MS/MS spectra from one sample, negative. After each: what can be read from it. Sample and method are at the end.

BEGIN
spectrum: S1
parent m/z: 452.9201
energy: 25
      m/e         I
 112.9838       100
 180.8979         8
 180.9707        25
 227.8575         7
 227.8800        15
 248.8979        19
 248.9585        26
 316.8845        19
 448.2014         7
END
Likely inorganic or metal-containing ion. RT = 10.0 min

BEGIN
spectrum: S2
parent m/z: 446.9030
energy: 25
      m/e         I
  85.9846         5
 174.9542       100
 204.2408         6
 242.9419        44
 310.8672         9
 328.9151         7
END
Likely inorganic or metal-containing ion. RT = 10.0 min

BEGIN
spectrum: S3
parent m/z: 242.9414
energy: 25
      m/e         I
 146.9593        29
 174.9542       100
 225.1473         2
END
Likely inorganic or metal-containing ion. This scan alone may not settle the call. RT = 10.0 min

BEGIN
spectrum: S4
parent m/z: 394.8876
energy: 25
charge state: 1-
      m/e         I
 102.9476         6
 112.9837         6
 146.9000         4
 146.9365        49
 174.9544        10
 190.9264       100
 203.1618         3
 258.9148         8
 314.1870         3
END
Likely inorganic or metal-containing ion. RT = 10.0 min

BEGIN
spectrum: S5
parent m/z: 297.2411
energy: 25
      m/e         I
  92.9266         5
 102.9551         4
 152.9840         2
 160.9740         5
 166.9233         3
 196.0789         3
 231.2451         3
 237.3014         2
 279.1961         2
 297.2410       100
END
Composition C18H33O3-; not identified further. This scan alone may not settle the call. RT = 10.0 min

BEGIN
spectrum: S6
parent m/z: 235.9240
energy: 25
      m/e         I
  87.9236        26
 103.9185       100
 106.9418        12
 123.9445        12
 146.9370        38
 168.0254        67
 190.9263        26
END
Likely inorganic or metal-containing ion. RT = 10.0 min

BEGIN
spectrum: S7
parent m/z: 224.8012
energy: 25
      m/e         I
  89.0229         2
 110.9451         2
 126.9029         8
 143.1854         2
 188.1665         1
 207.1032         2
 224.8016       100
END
Likely inorganic or metal-containing ion. RT = 10.0 min

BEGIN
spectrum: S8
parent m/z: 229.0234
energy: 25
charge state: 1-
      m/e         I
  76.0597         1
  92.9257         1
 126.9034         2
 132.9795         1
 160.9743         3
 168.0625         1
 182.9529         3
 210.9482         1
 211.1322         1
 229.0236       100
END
Likely inorganic or metal-containing ion. RT = 10.0 min

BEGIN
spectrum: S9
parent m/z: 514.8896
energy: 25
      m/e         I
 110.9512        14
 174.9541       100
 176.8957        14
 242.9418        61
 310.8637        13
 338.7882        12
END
Likely inorganic or metal-containing ion. RT = 10.0 min

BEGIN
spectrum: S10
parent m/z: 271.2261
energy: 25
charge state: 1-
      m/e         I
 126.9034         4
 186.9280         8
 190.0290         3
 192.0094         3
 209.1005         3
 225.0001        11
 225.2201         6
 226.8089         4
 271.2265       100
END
Ion formula probably C16H31O3-. RT = 10.0 min

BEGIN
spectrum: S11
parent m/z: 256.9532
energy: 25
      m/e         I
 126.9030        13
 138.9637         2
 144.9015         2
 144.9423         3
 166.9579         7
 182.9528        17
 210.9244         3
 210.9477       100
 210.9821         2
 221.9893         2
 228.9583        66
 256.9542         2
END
Likely inorganic or metal-containing ion. RT = 10.0 min

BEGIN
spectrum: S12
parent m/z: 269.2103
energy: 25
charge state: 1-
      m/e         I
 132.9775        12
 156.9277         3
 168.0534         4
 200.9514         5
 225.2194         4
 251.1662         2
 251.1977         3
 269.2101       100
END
Composition C16H29O3-; not identified further. This scan alone may not settle the call. RT = 10.0 min

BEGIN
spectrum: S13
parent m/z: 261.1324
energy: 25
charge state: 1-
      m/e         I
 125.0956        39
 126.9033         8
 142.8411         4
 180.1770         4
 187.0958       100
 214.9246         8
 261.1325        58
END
Composition C12H21O6-; not identified further. This scan alone may not settle the call. RT = 10.0 min.
Peaks:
125.0956: C8H13O-
187.0958: C9H15O4- (C3H6O2 lost)
261.1325: C12H21O6- (precursor)

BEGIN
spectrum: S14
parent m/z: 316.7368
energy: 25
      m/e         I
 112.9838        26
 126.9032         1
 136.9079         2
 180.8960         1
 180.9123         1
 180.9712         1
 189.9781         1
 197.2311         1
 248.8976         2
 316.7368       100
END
Likely inorganic or metal-containing ion. The spectrum may be mixed. RT = 10.0 min

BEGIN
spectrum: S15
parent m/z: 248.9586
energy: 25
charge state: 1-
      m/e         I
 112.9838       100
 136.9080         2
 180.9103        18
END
Likely inorganic or metal-containing ion. This scan alone may not settle the call. RT = 10.0 min

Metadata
Organism: Mus musculus
Instrument: Thermo Q Exactive Plus Orbitrap
Genotype: wild type
Time: 16 weeks
Material: liver
Treatment: normal diet
Method: negative mode, reversed phase C18
Sample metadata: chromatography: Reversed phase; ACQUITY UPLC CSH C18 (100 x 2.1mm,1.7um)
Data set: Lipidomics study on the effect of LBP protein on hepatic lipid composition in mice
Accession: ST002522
